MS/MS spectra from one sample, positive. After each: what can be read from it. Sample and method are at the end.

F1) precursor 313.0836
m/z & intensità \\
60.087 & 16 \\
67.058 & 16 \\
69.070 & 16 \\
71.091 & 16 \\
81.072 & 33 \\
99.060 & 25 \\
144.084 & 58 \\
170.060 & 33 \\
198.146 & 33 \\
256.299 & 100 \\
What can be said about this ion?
By mass alone: 81.072 C6H9+, 69.070 C5H9+. The spectrum may be mixed. Observed at 1.8 min.

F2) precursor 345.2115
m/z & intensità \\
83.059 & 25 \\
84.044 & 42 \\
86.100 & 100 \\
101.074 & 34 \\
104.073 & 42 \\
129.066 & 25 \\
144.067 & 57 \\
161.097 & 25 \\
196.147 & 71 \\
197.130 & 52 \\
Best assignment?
Ion formula probably C15H29N4O5+. This spectrum alone may not be enough to confirm it. Observed at 1.8 min.
Peak assignments: m/z 197.130 C10H17N2O2+ loss of C5H12N2O3 | m/z 161.097 C11H13O+ loss of C4H16N4O4 | m/z 144.067 C6H10NO3+ | m/z 129.066 C5H9N2O2+ | m/z 104.073 C4H10NO2+ | m/z 84.044 C4H6NO+

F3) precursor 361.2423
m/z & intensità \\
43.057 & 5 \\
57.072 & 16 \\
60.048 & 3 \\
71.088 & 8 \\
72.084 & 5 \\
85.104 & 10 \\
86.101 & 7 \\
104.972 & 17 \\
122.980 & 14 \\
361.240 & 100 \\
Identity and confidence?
Unknown. Observed at 1.8 min.

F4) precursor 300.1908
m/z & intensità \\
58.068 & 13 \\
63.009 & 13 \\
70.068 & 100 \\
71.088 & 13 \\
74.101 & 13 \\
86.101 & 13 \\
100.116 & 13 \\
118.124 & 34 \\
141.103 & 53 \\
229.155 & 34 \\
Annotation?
Likely formula C14H25N3O4 ([M+H]+, ion C14H26N3O4+). Much of the strong signal is not assigned to this ion. Observed at 1.8 min.

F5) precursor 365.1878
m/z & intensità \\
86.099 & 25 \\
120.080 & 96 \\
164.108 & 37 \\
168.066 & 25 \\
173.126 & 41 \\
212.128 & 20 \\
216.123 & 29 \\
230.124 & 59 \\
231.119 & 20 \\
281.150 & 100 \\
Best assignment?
By mass alone: 86.099 C5H12N+. Observed at 1.8 min.

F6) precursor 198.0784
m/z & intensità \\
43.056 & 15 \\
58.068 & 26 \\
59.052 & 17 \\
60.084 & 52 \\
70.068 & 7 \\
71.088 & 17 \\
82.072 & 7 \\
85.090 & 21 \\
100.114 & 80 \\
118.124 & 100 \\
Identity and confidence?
Ion formula probably C6H16NO4S+. This spectrum alone may not be enough to confirm it. Observed at 1.8 min.
Chance of each structure for C6H16NO4S [M]+: 0.11 CC(C[N+](C)(C)C)OS(=O)(=O)O (in silico) | 0.89 other
Peak assignments: m/z 118.124 C6H16NO+ loss of SO3 | m/z 100.114 C6H14N+ loss of H2O4S | m/z 43.056 C3H7+ loss of C3H9NO4S

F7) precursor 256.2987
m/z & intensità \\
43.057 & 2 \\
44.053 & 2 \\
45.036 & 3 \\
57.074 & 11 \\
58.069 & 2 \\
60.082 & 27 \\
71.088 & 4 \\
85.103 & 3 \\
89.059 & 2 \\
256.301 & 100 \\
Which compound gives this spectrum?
Ion formula probably C17H38N+. This scan alone may not settle the call. Observed at 1.8 min.
Peak assignments: m/z 256.301 C17H38N+ precursor | m/z 85.103 C6H13+ loss of C11H25N | m/z 60.082 C3H10N+ loss of C14H28

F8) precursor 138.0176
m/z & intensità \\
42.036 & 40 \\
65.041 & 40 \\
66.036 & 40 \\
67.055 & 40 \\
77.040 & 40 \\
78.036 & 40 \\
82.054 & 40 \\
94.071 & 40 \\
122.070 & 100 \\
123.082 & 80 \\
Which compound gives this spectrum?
Unknown. Observed at 1.8 min.

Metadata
Source: Haliotis discus hannai
Acquired on: ABI Sciex 5600 TripleTOF
Study design: Juvenile Pacific abalone were acclimated at 10 °C or 30 °C for 62 days, then exposed to acute 31 °C heat stress. Hepatopancreas metabolomes were compared before and after heat exposure to study metabolic adaptation to heat.
Treatment: 31 °C acute heat for 3 hours
Acclimation: 30 °C for 62 days
Method: positive ion mode, HILIC
Material: hepatopancreas
Sample metadata: heat exposure: group H exposure to 31°C for 3hours
Dataset: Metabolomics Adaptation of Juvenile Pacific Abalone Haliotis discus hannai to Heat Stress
